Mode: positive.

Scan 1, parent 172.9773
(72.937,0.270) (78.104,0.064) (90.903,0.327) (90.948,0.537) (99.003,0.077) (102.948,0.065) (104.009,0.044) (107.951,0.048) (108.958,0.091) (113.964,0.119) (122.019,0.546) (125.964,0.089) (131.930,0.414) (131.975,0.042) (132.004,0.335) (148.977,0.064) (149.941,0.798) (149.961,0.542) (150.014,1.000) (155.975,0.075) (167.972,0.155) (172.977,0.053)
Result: Reads as inorganic or metal-containing ion. (p = 0.80). Elutes at 10.4 min.

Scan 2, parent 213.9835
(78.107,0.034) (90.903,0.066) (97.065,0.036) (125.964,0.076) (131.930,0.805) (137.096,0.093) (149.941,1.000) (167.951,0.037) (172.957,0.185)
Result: Reads as inorganic or metal-containing ion. (p = 0.80). Elutes at 10.3 min.

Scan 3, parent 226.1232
(84.960,0.116) (90.977,0.047) (91.054,1.000) [C7H7+] (143.997,0.099) (148.076,0.092) [C9H10NO+ loss of C6H6] (148.121,0.030) (162.008,0.131) (181.102,0.102) [C14H13+ loss of CH3NO] (226.123,0.181) [C15H16NO+ (precursor)]
Result: Ion formula probably C15H16NO+. A better scan would help confirm this. (p = 0.80). Elutes at 4.4 min.

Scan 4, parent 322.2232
(69.070,0.359) [C5H9+] (83.086,0.135) [C6H11+] (91.047,0.049) (118.982,0.058) (185.154,1.000) [C11H21O2+]
Result: Ion C15H32NO6+, likely [M+NH4]+ of C15H28O6; structure open. A better scan would help confirm this. (p = 0.75). Elutes at 5.3 min.
Possible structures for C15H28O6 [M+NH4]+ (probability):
9-(acetyloxymethoxy)nonoxymethyl acetate, CC(=O)OCOCCCCCCCCCOCOC(C)=O, p=0.11
something else, p=0.89

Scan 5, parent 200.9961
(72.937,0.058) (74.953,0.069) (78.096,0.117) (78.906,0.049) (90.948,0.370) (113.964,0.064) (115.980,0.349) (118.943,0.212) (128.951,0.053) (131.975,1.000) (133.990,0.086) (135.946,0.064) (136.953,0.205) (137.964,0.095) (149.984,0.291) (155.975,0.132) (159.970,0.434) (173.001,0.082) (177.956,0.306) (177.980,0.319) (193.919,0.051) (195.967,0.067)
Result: Reads as inorganic or metal-containing ion. (p = 0.80). Elutes at 10.5 min.

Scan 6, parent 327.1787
(69.070,0.127) [C5H9+] (70.973,0.057) (83.086,0.127) [C6H11+] (91.891,0.091) (95.016,0.158) (98.984,0.073) (113.061,0.060) [C6H9O2+] (123.042,0.110) [C5H8NaO2+] (125.925,0.068) (152.062,0.091) (153.070,0.140) [C12H9+] (228.093,0.077) (233.037,0.198) (251.048,0.111) (297.168,0.622) [C14H26NaO5+ loss of CH2O] (315.946,0.078) (327.178,1.000) [C15H28NaO6+ (precursor)]
Result: Ion formula probably C15H28NaO6+. This ion alone may not settle the call. (p = 0.53). Elutes at 5.3 min.

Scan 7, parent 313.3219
(55.934,0.053) (95.085,0.079) [C7H11+] (268.264,1.000) [C17H34NO+ loss of C2H7N] (289.279,0.071) (313.321,0.558) [C19H41N2O+ (precursor)]
Result: Ion C19H41N2O+, likely [M+H]+ of C19H40N2O; structure open. (p = 0.90). Elutes at 4.9 min.
Possible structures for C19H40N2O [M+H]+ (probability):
N-[3-(dimethylamino)propyl]tetradecanamide, CCCCCCCCCCCCCC(=O)NCCCN(C)C, p=0.42
N-[2-(dimethylamino)ethyl]pentadecanamide, CCCCCCCCCCCCCCC(=O)NCCN(C)C, p=0.14
N-[2-(dimethylamino)ethyl]-N-methyltetradecanamide, CCCCCCCCCCCCCC(=O)N(C)CCN(C)C, p=0.07
N-[3-(dimethylamino)propyl]-2-hexyloctanamide, CCCCCCC(CCCCCC)C(=O)NCCCN(C)C, p=0.06
something else, p=0.31

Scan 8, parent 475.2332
(87.044,0.638) [C4H7O2+] (91.891,0.048) (121.065,1.000) [C8H9O+] (207.102,0.771) [C12H15O3+] (271.845,0.039) (373.071,0.039) (414.089,0.042)
Result: Ion formula probably C26H35O8+. (p = 0.65). Elutes at 6.0 min.
Possible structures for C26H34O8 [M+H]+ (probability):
Cc1cc(CCC(=O)OCCOCCOCCOC(=O)CCc2ccc(O)c(C)c2)ccc1O, p=0.23
COc1ccc(CCC(=O)OCCOCCOCCOC(=O)CCc2ccc(OC)cc2)cc1 (in silico), p=0.05
something else, p=0.72

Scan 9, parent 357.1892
(69.070,0.163) [C5H9+] (75.058,0.056) (83.086,0.088) [C6H11+] (147.983,0.060) (185.156,0.067) (234.264,0.061) (297.167,0.417) [C14H26NaO5+ loss of C2H4O2] (312.765,0.210) (312.798,0.071) (327.179,0.141) [C15H28NaO6+ loss of CH2O] (357.189,1.000) [C16H30NaO7+ (precursor)]
Result: Ion C16H30NaO7+, likely [M+Na]+ of C16H30O7; structure open. This ion alone may not settle the call. (p = 0.74). Elutes at 5.3 min.

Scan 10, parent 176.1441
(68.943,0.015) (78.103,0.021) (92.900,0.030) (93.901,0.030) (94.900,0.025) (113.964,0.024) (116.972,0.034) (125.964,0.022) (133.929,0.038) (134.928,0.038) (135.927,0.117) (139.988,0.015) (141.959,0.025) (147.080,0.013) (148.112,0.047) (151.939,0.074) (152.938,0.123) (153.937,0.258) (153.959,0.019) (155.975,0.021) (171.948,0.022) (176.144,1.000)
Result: Mass differences fit C2H4 to 148.112. Fragments with one fitting formula: 148.112 C10H14N+. Elutes at 10.2 min.

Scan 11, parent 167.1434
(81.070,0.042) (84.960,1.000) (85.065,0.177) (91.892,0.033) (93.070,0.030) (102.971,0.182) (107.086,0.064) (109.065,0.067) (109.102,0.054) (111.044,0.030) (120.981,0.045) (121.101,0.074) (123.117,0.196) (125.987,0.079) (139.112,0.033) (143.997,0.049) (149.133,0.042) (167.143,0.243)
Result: Composition C11H19O+; not identified further. Some main peaks are unassigned, so the spectrum may be mixed. Elutes at 3.7 min.

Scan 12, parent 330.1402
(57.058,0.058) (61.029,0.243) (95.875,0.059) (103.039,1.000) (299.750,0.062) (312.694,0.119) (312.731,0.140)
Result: Fragments with one fitting formula: 103.039 C4H7O3+, 61.029 C2H5O2+. Formula candidates: C11H24NO10+ 0.30. Elutes at 3.0 min.

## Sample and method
Mass spectrometer: Q Exactive
Sample metadata: run type: blank
Title: Pharm vs Control Skin study
